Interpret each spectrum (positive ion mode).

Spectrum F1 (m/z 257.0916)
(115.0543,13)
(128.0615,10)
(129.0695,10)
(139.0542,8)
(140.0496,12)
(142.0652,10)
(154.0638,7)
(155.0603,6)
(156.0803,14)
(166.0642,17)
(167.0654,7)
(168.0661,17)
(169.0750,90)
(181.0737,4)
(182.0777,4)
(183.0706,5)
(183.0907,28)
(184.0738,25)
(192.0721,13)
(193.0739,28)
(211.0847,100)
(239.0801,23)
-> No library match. Formula: undetermined. Small ions: 142.0652 C10H8N+, 129.0695 C10H9+, 115.0543 C9H7+. Observed at 9.3 min.

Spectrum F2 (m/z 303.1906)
(86.0990,14)
(87.1031,6)
(88.0419,9)
(98.0959,9) "C6H12N+"
(136.9225,4)
(143.1175,10) "C7H15N2O+"
(144.1018,100) "C7H14NO2+"
-> Tentative composition C14H27N2O5+. This spectrum alone may not be enough to confirm it. Observed at 9.3 min.

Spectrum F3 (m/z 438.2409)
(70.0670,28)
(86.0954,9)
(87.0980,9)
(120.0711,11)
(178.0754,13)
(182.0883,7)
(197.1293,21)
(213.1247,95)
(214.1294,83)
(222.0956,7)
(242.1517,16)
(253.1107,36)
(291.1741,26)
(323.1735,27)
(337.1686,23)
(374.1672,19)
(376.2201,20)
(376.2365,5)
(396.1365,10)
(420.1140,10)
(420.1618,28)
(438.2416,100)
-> The ion is C21H33N4O6+. What was isolated is the M+1 isotope of that ion. Observed at 9.3 min.

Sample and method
Source given for the study: vinegar
Mass spectrometer: Agilent 5977B,  TripleTOF5600
Material: commercial vinegar
Study: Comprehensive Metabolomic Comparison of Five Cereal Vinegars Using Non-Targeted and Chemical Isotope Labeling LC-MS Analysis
